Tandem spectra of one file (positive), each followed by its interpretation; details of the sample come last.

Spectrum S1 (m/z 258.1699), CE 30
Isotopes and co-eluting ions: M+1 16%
strong (>30%): 58.065 [C3H8N+] 258.170 [precursor]
medium (5-30%): 123.117 [C9H15+] 207.878 162.025 102.856
Ion formula probably C13H24NO4+. Retention time: 1.6 min.
Ranked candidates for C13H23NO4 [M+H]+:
- 4-oxo-4-(2,2,6,6-tetramethylpiperidin-4-yl)oxybutanoic acid, CC1(C)CC(OC(=O)CCC(=O)O)CC(C)(C)N1: 0.15
- C=CCN(C(=O)OC(C)(C)C)C(=O)OC(C)(C)C: 0.04
- other: 0.81

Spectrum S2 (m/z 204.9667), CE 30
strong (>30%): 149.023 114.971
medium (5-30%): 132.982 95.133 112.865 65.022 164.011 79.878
Reads as inorganic or metal-containing ion. This scan alone may not settle the call. The spectrum may be mixed. Retention time: 1.5 min.

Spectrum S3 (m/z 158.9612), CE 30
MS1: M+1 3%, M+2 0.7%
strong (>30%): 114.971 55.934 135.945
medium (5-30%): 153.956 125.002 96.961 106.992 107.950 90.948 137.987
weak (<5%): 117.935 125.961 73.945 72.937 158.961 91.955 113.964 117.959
Reads as inorganic or metal-containing ion. Retention time: 1.5 min.

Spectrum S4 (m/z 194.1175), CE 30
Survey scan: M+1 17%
strong (>30%): 194.118 [precursor] 135.044 [C8H7O2+ (C3H9N lost)]
medium (5-30%): 58.065 [C3H8N+]
weak (<5%): 45.033 [C2H5O+] 136.047 170.972 188.925 89.059 142.978 176.071 153.077 149.059
[M]+ of C11H16NO2; best candidate, uncertain: (4-carboxyphenyl)methyl-trimethylazanium, C[N+](C)(C)Cc1ccc(C(=O)O)cc1. Retention time: 1.5 min.
Ranked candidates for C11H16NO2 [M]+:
- (4-carboxyphenyl)methyl-trimethylazanium, C[N+](C)(C)Cc1ccc(C(=O)O)cc1: 0.55
- (3-carboxyphenyl)methyl-trimethylazanium, C[N+](C)(C)Cc1cccc(C(=O)O)c1: 0.06
- other: 0.39

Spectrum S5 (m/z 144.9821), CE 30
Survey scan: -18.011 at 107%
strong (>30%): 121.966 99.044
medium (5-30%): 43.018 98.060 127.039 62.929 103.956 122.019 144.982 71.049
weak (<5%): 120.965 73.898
No confident match or formula. Retention time: 1.5 min.

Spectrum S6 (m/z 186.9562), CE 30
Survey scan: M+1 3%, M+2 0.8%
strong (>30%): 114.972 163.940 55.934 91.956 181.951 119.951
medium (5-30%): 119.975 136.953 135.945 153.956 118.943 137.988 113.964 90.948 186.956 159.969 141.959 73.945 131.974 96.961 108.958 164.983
Reads as inorganic or metal-containing ion. Retention time: 1.6 min.

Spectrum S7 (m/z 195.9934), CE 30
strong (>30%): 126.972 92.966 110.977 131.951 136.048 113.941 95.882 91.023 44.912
Reads as inorganic or metal-containing ion. Retention time: 1.6 min.

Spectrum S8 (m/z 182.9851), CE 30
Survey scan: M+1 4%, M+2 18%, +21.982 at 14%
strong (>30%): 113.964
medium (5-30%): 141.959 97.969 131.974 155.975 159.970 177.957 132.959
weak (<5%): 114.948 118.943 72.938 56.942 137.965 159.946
Reads as inorganic or metal-containing ion. Retention time: 1.6 min.

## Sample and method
Instrument: Thermo Orbitrap Exploris 120
Study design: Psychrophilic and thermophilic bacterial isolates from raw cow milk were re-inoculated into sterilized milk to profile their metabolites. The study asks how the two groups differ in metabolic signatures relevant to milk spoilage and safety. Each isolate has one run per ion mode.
Material: sterilized milk culture
Strain: isolate ER1
Method: positive ion mode
Treatment: thermophilic isolate inoculated, 55 C for 48 hours
Group: thermophile
Dataset: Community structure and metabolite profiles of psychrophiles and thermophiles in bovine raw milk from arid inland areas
